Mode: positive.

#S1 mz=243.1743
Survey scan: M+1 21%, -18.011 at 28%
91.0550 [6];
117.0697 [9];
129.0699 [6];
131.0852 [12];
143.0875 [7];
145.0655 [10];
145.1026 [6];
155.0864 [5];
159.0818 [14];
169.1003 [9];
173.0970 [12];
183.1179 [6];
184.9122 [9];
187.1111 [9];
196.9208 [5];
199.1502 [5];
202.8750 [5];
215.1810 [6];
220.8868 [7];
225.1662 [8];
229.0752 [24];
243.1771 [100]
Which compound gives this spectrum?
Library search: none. Formula: undetermined. Losses from the precursor: C4H8 to 187.1111. By mass alone: 131.0852 C10H11+, 129.0699 C10H9+, 117.0697 C9H9+. Retention time: 11.2 min. Collision energy 32.

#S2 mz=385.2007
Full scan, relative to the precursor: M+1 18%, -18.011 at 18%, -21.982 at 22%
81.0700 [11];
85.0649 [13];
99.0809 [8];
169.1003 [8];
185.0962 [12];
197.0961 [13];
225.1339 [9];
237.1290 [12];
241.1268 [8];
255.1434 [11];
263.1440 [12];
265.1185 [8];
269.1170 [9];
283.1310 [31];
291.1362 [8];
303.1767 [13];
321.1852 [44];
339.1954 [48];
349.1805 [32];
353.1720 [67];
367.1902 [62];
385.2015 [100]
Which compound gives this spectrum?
Composition C23H29O5+; not identified further. Confidence 0.99. Retention time: 11.2 min. Collision energy 32.
Peaks:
- 81.0700: C6H9+
- 85.0649: C5H9O+
- 99.0809: C6H11O+
- 185.0962: C13H13O+
- 197.0961: C14H13O+ (loss of C9H16O4)
- 263.1440: C19H19O+ (loss of C4H10O4)
- 269.1170: C17H17O3+ (loss of C6H12O2)
- 321.1852: C22H25O2+ (loss of CH2O2 + H2O)
- 339.1954: C22H27O3+ (loss of CH2O2)
- 349.1805: C23H25O3+ (loss of 2 H2O)
- 367.1902: C23H27O4+ (loss of H2O)
- 385.2015: precursor

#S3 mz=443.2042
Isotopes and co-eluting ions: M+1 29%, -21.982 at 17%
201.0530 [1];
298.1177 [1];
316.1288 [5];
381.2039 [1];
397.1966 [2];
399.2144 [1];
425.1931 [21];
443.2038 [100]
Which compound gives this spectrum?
Tentative composition C23H32NaO7+. Confidence 0.76. Retention time: 11.2 min. Collision energy 32.
Peaks:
- 201.0530: C10H10NaO3+
- 316.1288: C16H21NaO5+•
- 399.2144: C22H32NaO5+ (loss of CO2)
- 425.1931: C23H30NaO6+ (loss of H2O)
- 443.2038: precursor
Candidates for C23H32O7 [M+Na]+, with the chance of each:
- O=C(O)C1(CCCCCc2cc(O)c(CCCCC3(C(=O)O)CC3)c(O)c2O)CC1 (0.10)
- O=C(O)C1(CCCCCc2c(O)cc(CCCCC3(C(=O)O)CC3)c(O)c2O)CC1 (0.10)
- O=C(O)C1(CCCCCc2c(O)c(O)cc(CCCCC3(C(=O)O)CC3)c2O)CC1 (0.09)
- O=C(O)C1(CCCCCc2c(O)c(O)cc(O)c2CCCCC2(C(=O)O)CC2)CC1 (0.09)
- O=C(O)C1(CCCCCc2c(CCCCC3(C(=O)O)CC3)cc(O)c(O)c2O)CC1 (0.08)
- other (0.54)

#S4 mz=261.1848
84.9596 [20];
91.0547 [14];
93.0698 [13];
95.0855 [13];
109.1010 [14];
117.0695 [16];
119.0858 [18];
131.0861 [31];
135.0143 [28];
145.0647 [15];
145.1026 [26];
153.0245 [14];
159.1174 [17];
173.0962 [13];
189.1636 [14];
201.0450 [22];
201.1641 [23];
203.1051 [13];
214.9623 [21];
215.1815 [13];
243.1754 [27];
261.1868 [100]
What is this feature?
Composition C17H25O2+; not identified further. The spectrum may be mixed. Retention time: 11.2 min. Collision energy 32.

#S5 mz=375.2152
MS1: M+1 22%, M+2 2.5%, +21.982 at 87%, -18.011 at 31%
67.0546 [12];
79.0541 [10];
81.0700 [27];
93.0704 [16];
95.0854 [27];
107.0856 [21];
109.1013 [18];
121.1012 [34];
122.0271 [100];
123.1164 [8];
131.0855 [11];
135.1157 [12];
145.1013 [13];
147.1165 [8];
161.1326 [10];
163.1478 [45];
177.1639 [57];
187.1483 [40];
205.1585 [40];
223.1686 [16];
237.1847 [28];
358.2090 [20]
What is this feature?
Ion C20H32NaO5+, likely [M+Na]+ of C20H32O5; structure open. This scan alone may not settle the call. Confidence 0.72. Retention time: 11.2 min. Collision energy 32.
Peaks:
- 67.0546: C5H7+
- 79.0541: C6H7+
- 81.0700: C6H9+
- 93.0704: C7H9+
- 95.0854: C7H11+
- 107.0856: C8H11+
- 109.1013: C8H13+
- 121.1012: C9H13+
- 123.1164: C9H15+
- 131.0855: C10H11+
- 145.1013: C11H13+
- 147.1165: C11H15+
- 161.1326: C12H17+
- 163.1478: C12H19+
- 177.1639: C13H21+ (loss of C7H11NaO5)
- 187.1483: C14H19+ (loss of C6H13NaO5)
- 205.1585: C14H21O+ (loss of C6H11NaO4)
- 223.1686: C14H23O2+ (loss of C6H9NaO3)
- 237.1847: C15H25O2+ (loss of C5H7NaO3)
Candidates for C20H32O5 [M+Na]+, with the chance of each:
- Prostaglandin E2, CCCCCC(O)C=CC1C(O)CC(=O)C1CC=CCCCC(=O)O (0.37)
- PGI2, CCCCCC(O)C=CC1C(O)CC2OC(=CCCCC(=O)O)CC21 (0.18)
- PGD2 (LMFA03010004), CCCCCC(O)C=CC1C(=O)CC(O)C1CC=CCCCC(=O)O (0.07)
- Prostaglandin H2, CCCCCC(O)C=CC1C2CC(OO2)C1CC=CCCCC(=O)O (0.04)
- CCCCCC1C(=O)CC(O)C1C=CC(O)CC=CCCCC(=O)O (0.04)
- other (0.30)

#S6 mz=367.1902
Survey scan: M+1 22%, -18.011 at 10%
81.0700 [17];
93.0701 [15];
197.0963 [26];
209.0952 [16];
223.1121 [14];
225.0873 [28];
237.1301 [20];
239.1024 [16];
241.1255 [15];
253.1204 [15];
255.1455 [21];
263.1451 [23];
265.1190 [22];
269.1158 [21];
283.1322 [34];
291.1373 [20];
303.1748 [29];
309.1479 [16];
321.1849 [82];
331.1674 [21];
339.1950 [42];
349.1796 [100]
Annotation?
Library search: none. Formula: undetermined. Losses from the precursor: H2O to 349.1796, CO to 339.1950, CH2O2 to 321.1849, CH2O2 + H2O to 303.1748. By mass alone: 93.0701 C7H9+, 81.0700 C6H9+. Retention time: 11.2 min. Collision energy 32.

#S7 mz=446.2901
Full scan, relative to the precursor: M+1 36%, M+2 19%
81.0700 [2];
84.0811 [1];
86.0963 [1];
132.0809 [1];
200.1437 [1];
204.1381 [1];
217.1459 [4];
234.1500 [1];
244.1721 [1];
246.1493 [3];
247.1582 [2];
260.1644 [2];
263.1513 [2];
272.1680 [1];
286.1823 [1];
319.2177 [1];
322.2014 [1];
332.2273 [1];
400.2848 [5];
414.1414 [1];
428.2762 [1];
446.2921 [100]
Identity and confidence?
Tentative composition C26H40NO5+. Confidence 0.89. Retention time: 11.2 min. Collision energy 32.
Peaks:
- 81.0700: C6H9+
- 84.0811: C5H10N+
- 86.0963: C5H12N+
- 132.0809: C9H10N+
- 200.1437: C14H18N+
- 204.1381: C13H18NO+
- 217.1459: C14H19NO+•
- 234.1500: C14H20NO2+
- 246.1493: C15H20NO2+
- 260.1644: C16H22NO2+ (loss of C10H18O3)
- 263.1513: C15H21NO3+•
- 322.2014: C18H28NO4+ (loss of C8H12O)
- 400.2848: C25H38NO3+ (loss of CH2O2)
- 446.2921: precursor

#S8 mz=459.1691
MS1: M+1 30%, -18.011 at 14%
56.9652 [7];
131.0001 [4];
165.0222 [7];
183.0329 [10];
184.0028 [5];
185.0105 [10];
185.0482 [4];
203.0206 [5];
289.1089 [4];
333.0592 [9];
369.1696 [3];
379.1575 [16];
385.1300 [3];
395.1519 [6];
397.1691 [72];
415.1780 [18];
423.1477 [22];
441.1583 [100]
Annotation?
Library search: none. Tentative formulas, best first: C22H27N4O5S+ 0.25. Losses from the precursor: H2O to 441.1583, 2 H2O to 423.1477. Retention time: 11.2 min. Collision energy 32.

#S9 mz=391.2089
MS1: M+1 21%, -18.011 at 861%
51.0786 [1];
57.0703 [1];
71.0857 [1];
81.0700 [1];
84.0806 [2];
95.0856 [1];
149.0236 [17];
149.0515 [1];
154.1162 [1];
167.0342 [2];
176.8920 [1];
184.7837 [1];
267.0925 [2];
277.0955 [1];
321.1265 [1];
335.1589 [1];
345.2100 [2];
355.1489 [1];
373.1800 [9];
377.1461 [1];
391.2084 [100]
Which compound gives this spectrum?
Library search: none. Formula: undetermined. By mass alone: 95.0856 C7H11+, 84.0806 C5H10N+, 81.0700 C6H9+, 71.0857 C5H11+, 57.0703 C4H9+. Retention time: 11.2 min. Collision energy 32.

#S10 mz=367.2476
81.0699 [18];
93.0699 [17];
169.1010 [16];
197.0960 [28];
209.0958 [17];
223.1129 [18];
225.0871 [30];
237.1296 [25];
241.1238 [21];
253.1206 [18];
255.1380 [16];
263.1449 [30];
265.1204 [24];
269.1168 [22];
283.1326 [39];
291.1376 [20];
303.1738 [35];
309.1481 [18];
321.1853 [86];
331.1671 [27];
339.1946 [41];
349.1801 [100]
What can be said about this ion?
Composition C21H35O5+; not identified further. This scan alone may not settle the call. Some main peaks are unassigned, so the spectrum may be mixed. The spectrum may be mixed. Retention time: 11.2 min. Collision energy 32.

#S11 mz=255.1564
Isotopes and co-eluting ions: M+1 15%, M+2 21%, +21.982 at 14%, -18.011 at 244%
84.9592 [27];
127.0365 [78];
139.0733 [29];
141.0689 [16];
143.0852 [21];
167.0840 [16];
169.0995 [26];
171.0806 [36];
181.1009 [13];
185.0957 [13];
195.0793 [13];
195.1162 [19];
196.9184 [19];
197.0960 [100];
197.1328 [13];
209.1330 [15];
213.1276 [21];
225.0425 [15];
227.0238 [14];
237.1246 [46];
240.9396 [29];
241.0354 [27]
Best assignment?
Tentative composition C12H24NaO4+. Retention time: 11.2 min. Collision energy 32.

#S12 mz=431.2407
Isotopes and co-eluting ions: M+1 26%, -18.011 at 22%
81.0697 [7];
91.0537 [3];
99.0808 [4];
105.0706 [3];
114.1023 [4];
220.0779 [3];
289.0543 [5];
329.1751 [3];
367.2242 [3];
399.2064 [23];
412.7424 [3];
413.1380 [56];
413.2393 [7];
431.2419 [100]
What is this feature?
Tentative composition C23H36NaO6+. Another ion of the same compound would help confirm this. Retention time: 11.2 min. Collision energy 32.

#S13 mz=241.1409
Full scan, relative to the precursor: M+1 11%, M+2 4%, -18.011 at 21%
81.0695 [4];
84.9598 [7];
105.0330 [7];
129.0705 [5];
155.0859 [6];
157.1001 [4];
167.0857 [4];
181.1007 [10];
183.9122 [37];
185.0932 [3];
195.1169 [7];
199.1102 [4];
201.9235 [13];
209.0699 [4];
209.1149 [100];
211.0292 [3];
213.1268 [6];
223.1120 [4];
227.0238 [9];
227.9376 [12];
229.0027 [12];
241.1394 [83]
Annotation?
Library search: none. Formula: undetermined. Losses from the precursor: CH4O to 209.1149. Retention time: 11.2 min. Collision energy 32.

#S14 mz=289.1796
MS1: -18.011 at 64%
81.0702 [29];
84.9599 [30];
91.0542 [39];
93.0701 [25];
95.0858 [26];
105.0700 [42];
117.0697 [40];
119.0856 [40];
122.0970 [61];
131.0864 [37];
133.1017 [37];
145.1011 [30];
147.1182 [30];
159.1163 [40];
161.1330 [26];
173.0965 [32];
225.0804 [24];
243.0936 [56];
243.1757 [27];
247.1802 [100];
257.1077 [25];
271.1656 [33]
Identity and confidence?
Composition C18H25O3+; not identified further. Confidence 0.94. Retention time: 11.2 min. Collision energy 32.
Peaks:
- 81.0702: C6H9+
- 91.0542: C7H7+ (loss of C11H18O3)
- 93.0701: C7H9+ (loss of C11H16O3)
- 95.0858: C7H11+ (loss of C11H14O3)
- 105.0700: C8H9+ (loss of C10H16O3)
- 117.0697: C9H9+ (loss of C9H16O3)
- 119.0856: C9H11+ (loss of C9H14O3)
- 131.0864: C10H11+ (loss of C8H14O3)
- 133.1017: C10H13+ (loss of C8H12O3)
- 145.1011: C11H13+ (loss of C7H12O3)
- 159.1163: C12H15+ (loss of C6H10O3)
- 161.1330: C12H17+ (loss of C6H8O3)
- 173.0965: C12H13O+ (loss of C6H12O2)

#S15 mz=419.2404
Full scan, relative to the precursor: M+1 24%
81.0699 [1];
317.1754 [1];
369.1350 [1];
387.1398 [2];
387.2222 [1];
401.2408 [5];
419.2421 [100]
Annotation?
Tentative composition C22H36NaO6+. This scan alone may not settle the call. Retention time: 11.2 min. Collision energy 32.

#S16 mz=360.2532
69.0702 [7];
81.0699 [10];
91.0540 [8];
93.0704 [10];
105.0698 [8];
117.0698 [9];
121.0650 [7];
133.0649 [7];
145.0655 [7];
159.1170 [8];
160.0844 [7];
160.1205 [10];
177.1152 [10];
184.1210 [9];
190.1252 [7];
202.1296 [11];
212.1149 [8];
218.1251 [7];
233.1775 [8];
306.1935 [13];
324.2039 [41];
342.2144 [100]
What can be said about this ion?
Tentative composition C22H34NO3+. This scan alone may not settle the call. Some main peaks are unassigned, so the spectrum may be mixed. The spectrum may be mixed. Retention time: 11.2 min. Collision energy 32.

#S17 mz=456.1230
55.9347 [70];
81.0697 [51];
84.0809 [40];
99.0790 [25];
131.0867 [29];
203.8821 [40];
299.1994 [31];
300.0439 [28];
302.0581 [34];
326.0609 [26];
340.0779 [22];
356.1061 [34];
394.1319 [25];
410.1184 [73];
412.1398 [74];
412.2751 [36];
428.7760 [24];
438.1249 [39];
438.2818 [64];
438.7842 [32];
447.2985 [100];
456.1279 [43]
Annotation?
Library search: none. Formula: undetermined. Losses from the precursor: CH2O2 to 410.1184. By mass alone: 84.0809 C5H10N+, 81.0697 C6H9+. Retention time: 11.2 min. Collision energy 32.

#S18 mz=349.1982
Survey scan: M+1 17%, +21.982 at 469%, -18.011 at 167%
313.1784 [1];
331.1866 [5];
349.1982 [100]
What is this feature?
Tentative composition C18H30NaO5+. This scan alone may not settle the call. Retention time: 11.2 min. Collision energy 32.

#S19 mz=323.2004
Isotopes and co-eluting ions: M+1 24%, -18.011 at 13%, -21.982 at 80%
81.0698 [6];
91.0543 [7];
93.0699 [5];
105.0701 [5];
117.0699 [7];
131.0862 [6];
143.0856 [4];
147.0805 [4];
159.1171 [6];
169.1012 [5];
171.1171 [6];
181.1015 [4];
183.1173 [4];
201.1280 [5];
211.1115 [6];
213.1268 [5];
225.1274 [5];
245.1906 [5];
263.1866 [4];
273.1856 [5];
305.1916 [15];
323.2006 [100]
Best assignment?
Composition C22H27O2+; not identified further. Confidence 0.99. Retention time: 11.2 min. Collision energy 32.
Peaks:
- 81.0698: C6H9+
- 91.0543: C7H7+
- 93.0699: C7H9+
- 105.0701: C8H9+
- 117.0699: C9H9+
- 131.0862: C10H11+ (loss of C12H16O2)
- 143.0856: C11H11+ (loss of C11H16O2)
- 147.0805: C10H11O+ (loss of C12H16O)
- 159.1171: C12H15+ (loss of C10H12O2)
- 169.1012: C13H13+ (loss of C9H14O2)
- 171.1171: C13H15+ (loss of C9H12O2)
- 181.1015: C14H13+ (loss of C8H14O2)
- 183.1173: C14H15+ (loss of C8H12O2)
- 201.1280: C14H17O+ (loss of C8H10O)
- 211.1115: C15H15O+ (loss of C7H12O)
- 213.1268: C15H17O+ (loss of C7H10O)
- 225.1274: C16H17O+ (loss of C6H10O)
- 273.1856: C18H25O2+ (loss of C4H2)
- 323.2006: precursor

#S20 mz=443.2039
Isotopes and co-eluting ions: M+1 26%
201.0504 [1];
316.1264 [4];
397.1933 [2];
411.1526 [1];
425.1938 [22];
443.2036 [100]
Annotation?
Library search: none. Tentative formulas, best first: C20H31N2O9+ 0.11. Losses from the precursor: H2O to 425.1938. Retention time: 11.3 min. Collision energy 32.

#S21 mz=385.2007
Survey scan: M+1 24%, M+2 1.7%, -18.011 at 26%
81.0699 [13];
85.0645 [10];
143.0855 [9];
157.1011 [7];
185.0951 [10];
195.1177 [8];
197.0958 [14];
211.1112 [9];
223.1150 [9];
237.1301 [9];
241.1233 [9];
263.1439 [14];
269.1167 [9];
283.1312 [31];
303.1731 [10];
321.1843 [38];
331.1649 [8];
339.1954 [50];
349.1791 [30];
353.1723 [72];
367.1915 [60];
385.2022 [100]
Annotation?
Composition C23H29O5+; not identified further. Confidence 0.99. Retention time: 11.3 min. Collision energy 32.
Peaks:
- 81.0699: C6H9+
- 85.0645: C5H9O+
- 143.0855: C11H11+
- 157.1011: C12H13+
- 195.1177: C15H15+ (loss of C8H14O5)
- 197.0958: C14H13O+ (loss of C9H16O4)
- 211.1112: C15H15O+ (loss of C8H14O4)
- 241.1233: C16H17O2+ (loss of C7H12O3)
- 263.1439: C19H19O+ (loss of C4H10O4)
- 269.1167: C17H17O3+ (loss of C6H12O2)
- 321.1843: C22H25O2+ (loss of CH2O2 + H2O)
- 339.1954: C22H27O3+ (loss of CH2O2)
- 349.1791: C23H25O3+ (loss of 2 H2O)
- 367.1915: C23H27O4+ (loss of H2O)
- 385.2022: precursor

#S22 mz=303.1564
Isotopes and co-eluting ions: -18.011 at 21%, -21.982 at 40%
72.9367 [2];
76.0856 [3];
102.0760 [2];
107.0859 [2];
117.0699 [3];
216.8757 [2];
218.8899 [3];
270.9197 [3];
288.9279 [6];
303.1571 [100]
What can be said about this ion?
Composition C16H24NaO4+; not identified further. This scan alone may not settle the call. Retention time: 11.3 min. Collision energy 32.

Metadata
Species: Homo sapiens
Mass spectrometer: Thermo Q Exactive HF-X Orbitrap
This injection: birth outcome: Not-live birth; clinical group: low semen quality; material: seminal plasma; seminal quality: LSQ; chromatography: Reversed phase; Acquity UPLC HSS T3 C18 (100 x 2.1mm, 1.8um)
Study: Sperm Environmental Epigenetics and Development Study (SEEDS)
